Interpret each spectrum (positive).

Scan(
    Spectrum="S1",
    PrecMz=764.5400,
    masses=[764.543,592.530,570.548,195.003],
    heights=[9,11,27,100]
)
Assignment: Best ion formula, uncertain: C40H79NO10P+. A better scan would help confirm this. Some main peaks are unassigned, so the spectrum may be mixed. Retention 16.0 min.

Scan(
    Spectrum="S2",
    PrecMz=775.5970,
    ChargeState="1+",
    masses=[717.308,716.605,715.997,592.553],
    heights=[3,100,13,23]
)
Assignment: Best ion formula, uncertain: C42H84N2O8P+. Retention 19.3 min.

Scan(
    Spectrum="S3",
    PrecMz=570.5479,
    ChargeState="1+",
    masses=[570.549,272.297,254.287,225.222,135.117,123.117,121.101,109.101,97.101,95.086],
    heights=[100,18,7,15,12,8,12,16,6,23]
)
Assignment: Low-mass fragments fit 135.117 C10H15+, 123.117 C9H15+, 121.101 C9H13+, 109.101 C8H13+, 97.101 C7H13+, 95.086 C7H11+. No formula scored well. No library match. Retention 15.9 min.

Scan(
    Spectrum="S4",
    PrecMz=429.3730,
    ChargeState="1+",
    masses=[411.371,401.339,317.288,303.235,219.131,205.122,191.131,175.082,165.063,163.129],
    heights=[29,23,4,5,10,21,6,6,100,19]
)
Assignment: Ion formula C29H49O2+; adduct and structure open. A better scan would help confirm this. Some main peaks are unassigned, so the spectrum may be mixed. Retention 16.8 min.

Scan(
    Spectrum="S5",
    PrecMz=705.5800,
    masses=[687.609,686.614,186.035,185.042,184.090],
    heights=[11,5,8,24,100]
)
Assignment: Best ion formula, uncertain: C40H82O7P+. A better scan would help confirm this. Retention 18.2 min.

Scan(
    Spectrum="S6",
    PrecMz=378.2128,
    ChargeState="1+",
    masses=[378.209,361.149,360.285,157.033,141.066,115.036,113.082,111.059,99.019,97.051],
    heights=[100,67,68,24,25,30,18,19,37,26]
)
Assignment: Low-mass fragments fit 141.066 C6H9N2O2+, 113.082 C4H9N4+, 99.019 C3H3N2O2+. No formula scored well. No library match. Retention 15.5 min.

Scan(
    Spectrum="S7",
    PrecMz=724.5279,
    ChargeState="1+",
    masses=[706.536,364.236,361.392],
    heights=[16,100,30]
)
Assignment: Best ion formula, uncertain: C41H75NO7P+. A better scan would help confirm this. Retention 20.2 min.

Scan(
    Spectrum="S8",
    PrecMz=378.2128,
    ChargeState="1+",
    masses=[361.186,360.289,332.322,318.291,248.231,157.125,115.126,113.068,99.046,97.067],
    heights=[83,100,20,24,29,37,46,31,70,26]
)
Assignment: Best ion formula, uncertain: C17H32NO8+. The call may need more than this one scan. Retention 16.2 min.

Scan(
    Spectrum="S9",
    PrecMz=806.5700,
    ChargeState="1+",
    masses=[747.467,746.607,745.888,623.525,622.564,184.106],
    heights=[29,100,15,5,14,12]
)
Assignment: Best ion formula, uncertain: C46H81NO8P+. A better scan would help confirm this. Some main peaks are unassigned, so the spectrum may be mixed. Retention 17.6 min.

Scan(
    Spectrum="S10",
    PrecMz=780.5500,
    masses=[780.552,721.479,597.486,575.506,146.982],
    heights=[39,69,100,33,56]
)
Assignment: Ion C42H80NNaO8P+, likely [M+Na]+ of C42H80NO8P; structure open. Retention 18.9 min.
Peak formulas, by exact mass: 780.552: precursor; 721.479: C39H71NaO8P+ (C3H9N lost); 575.506: C37H67O4+; 146.982: C2H5NaO4P+

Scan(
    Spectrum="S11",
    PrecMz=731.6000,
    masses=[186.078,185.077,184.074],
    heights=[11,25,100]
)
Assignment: Tentatively the lipid SM 36:2;O2 (C41H81N2O6P, [M+H]+). The selected precursor is its M+2 isotope peak. Retention 18.5 min.

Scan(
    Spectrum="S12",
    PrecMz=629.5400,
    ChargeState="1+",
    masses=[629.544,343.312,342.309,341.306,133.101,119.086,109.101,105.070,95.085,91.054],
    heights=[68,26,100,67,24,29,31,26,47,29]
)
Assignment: Best ion formula, uncertain: C41H71O4+. The selected precursor is its M+2 isotope peak. Retention 17.0 min.

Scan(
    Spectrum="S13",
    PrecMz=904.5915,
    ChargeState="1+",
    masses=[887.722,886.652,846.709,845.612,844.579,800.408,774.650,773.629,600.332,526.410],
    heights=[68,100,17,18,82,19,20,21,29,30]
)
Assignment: Best ion formula, uncertain: C47H87NO13P+. Retention 17.1 min.

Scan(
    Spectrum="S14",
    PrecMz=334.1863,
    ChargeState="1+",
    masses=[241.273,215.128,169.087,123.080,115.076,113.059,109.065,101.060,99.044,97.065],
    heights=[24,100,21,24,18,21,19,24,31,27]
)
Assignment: Best ion formula, uncertain: C15H28NO7+. The call may need more than this one scan. Retention 16.5 min.
Peak formulas, by exact mass: 215.128: C11H19O4+; 169.087: C9H13O3+; 123.080: C8H11O+; 115.076: C6H11O2+; 113.059: C6H9O2+; 109.065: C7H9O+; 101.060: C5H9O2+; 99.044: C5H7O2+; 97.065: C6H9O+

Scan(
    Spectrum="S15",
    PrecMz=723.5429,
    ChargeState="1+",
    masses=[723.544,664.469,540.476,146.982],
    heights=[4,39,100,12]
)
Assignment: Tentatively the lipid SM 34:2;O2 (C39H77N2O6P, [M+Na]+). Retention 16.4 min.
Peak formulas, by exact mass: 723.544: precursor; 664.469: C36H68NNaO6P+ (C3H9N lost); 146.982: C2H5NaO4P+

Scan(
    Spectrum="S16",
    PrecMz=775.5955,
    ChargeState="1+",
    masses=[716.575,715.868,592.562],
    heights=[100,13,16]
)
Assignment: Probably PC 34:2, C42H80NO8P, as [M+NH4]+. A better scan would help confirm this. Retention 19.5 min.

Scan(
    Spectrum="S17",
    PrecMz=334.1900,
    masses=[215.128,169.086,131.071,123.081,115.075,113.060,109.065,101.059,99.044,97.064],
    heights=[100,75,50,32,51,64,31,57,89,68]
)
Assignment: Low-mass fragments fit 131.071 C6H11O3+, 123.081 C8H11O+, 99.044 C5H7O2+. No formula scored well. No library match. Retention 15.7 min.

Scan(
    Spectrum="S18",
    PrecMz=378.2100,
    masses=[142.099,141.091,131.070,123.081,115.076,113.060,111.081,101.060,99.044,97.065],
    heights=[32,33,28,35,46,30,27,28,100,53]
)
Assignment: Ranked ion formulas (unconfirmed): C21H32NO3S+ (score 0.52, explains 76%); C15H33NNaO8+ (score 0.13, explains 86%). Top candidate: [M+H]+ of C21H31NO3S. Under C21H32NO3S+: assigned ions: 141.091 C8H13O2+, 131.070 C6H11O3+, 123.081 C8H11O+, 115.076 C6H11O2+, 113.060 C6H9O2+, 111.081 C7H11O+, 101.060 C5H9O2+, 99.044 C5H7O2+, 97.065 C6H9O+. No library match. Retention 16.0 min.

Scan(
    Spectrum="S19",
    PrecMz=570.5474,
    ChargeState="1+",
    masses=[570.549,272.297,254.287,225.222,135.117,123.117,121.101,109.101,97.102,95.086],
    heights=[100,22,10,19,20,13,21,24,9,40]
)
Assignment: Best ion formula, uncertain: C35H72NO4+. A better scan would help confirm this. Retention 19.9 min.
Peak formulas, by exact mass: 570.549: precursor; 225.222: C15H29O+; 135.117: C10H15+; 123.117: C9H15+; 121.101: C9H13+; 109.101: C8H13+; 97.102: C7H13+; 95.086: C7H11+

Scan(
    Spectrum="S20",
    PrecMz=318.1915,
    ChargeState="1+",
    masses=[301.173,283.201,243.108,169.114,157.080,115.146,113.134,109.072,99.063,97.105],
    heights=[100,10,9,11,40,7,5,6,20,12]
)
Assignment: Ion formula C15H28NO6+; adduct and structure open. A better scan would help confirm this. Some main peaks are unassigned, so the spectrum may be mixed. Retention 15.6 min.

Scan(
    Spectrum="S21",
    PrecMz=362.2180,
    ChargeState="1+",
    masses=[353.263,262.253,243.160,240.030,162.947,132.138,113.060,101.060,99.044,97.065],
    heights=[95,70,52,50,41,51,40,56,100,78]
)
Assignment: Ion formula C17H32NO7+; adduct and structure open. A better scan would help confirm this. Retention 16.4 min.
Peak formulas, by exact mass: 243.160: C13H23O4+; 113.060: C6H9O2+; 101.060: C5H9O2+; 99.044: C5H7O2+; 97.065: C6H9O+

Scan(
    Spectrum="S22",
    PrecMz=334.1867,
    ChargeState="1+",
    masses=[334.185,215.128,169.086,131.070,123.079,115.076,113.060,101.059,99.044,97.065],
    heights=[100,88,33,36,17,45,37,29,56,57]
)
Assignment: Best ion formula, uncertain: C15H28NO7+. The call may need more than this one scan. Retention 16.1 min.
Peak formulas, by exact mass: 334.185: precursor; 215.128: C11H19O4+; 169.086: C9H13O3+; 131.070: C6H11O3+; 115.076: C6H11O2+; 113.060: C6H9O2+; 101.059: C5H9O2+; 99.044: C5H7O2+; 97.065: C6H9O+

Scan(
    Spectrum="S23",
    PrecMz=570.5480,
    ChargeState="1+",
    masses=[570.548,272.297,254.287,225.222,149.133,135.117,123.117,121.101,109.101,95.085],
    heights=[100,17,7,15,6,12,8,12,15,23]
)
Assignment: Low-mass fragments fit 149.133 C11H17+, 135.117 C10H15+, 123.117 C9H15+, 121.101 C9H13+, 109.101 C8H13+, 95.085 C7H11+. No formula scored well. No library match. Retention 15.7 min.

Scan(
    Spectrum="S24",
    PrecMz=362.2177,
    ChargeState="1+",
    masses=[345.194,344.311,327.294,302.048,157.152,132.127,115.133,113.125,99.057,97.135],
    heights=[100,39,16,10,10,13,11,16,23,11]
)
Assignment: Ion formula C17H32NO7+; adduct and structure open. A better scan would help confirm this. Retention 15.8 min.

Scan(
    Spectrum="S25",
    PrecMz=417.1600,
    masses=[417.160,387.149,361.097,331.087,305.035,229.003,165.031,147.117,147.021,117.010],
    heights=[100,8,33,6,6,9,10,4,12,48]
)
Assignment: [M+H]+ of C19H30O6P2; best candidate, uncertain: CC(C)(C)c1ccc(OP2OCC3(COP(O)OC3)CO2)c(C(C)(C)C)c1. Retention 20.4 min.
Candidates for C19H30O6P2 [M+H]+, with the chance of each: CC(C)(C)c1ccc(OP2OCC3(COP(O)OC3)CO2)c(C(C)(C)C)c1 (0.57); CC(C)(C)c1cccc(C(C)(C)C)c1OP1OCC2(COP(O)OC2)CO1 (in silico) (0.03); other (0.40)
Peak formulas, by exact mass: 417.160: precursor; 387.149: C18H29O5P2+ (CH2O lost); 361.097: C15H23O6P2+ (C4H8 lost); 331.087: C14H21O5P2+ (C5H10O lost); 305.035: C11H15O6P2+; 229.003: C5H11O6P2+; 147.117: C11H15+; 147.021: C5H8O3P+

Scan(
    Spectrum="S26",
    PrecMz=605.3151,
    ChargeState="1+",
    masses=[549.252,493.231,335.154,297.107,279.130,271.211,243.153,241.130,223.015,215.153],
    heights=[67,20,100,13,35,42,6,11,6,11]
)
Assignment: [M+H]+ of C33H50O6P2, probably Bis (2,4-di-tert-butylphenyl) pentaerythritol diphosphite, CC(C)(C)c1ccc(OP2OCC3(CO2)COP(Oc2ccc(C(C)(C)C)cc2C(C)(C)C)OC3)c(C(C)(C)C)c1. Likely class: Benzene and substituted derivatives. A better scan would help confirm this. Retention 20.5 min.
Candidates for C33H50O6P2 [M+H]+, with the chance of each: Bis (2,4-di-tert-butylphenyl) pentaerythritol diphosphite, CC(C)(C)c1ccc(OP2OCC3(CO2)COP(Oc2ccc(C(C)(C)C)cc2C(C)(C)C)OC3)c(C(C)(C)C)c1 (0.73); other (0.27)
Peak formulas, by exact mass: 549.252: C29H43O6P2+ (C4H8 lost); 335.154: C15H29O4P2+

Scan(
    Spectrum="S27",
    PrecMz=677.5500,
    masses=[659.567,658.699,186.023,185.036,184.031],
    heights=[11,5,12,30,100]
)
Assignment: Reads as inorganic or metal-containing ion. A better scan would help confirm this. Retention 15.9 min.

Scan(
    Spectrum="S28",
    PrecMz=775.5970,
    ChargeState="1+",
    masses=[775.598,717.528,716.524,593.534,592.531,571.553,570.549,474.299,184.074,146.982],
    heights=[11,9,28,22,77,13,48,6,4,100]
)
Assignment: Best ion formula, uncertain: C42H84N2O8P+. A better scan would help confirm this. Retention 19.3 min.
Peak formulas, by exact mass: 775.598: precursor; 716.524: C39H75NO8P+ (C3H9N lost); 592.531: C37H70NO4+; 474.299: C24H45NO6P+; 184.074: C5H15NO4P+

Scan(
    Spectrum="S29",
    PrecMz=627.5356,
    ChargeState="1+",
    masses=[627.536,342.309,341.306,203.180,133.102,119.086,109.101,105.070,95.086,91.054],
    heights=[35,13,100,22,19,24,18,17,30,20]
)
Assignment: Best ion formula, uncertain: C41H71O4+. Retention 16.9 min.
Peak formulas, by exact mass: 627.536: precursor; 341.306: C21H41O3+; 203.180: C15H23+; 133.102: C10H13+; 119.086: C9H11+; 109.101: C8H13+; 105.070: C8H9+; 95.086: C7H11+; 91.054: C7H7+

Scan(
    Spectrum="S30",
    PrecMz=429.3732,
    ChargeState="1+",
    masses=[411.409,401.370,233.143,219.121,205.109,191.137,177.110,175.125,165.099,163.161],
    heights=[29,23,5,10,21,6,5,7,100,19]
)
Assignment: Ion formula C29H49O2+; adduct and structure open. A better scan would help confirm this. Some main peaks are unassigned, so the spectrum may be mixed. Retention 16.6 min.

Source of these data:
Organism: Homo sapiens
Mass spectrometer: LTQ Velos ETD
Study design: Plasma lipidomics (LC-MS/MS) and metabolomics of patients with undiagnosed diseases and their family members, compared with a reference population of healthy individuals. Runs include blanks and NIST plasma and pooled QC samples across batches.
Material: blood plasma
Method: LC-MS/MS lipidomics, positive mode
Project: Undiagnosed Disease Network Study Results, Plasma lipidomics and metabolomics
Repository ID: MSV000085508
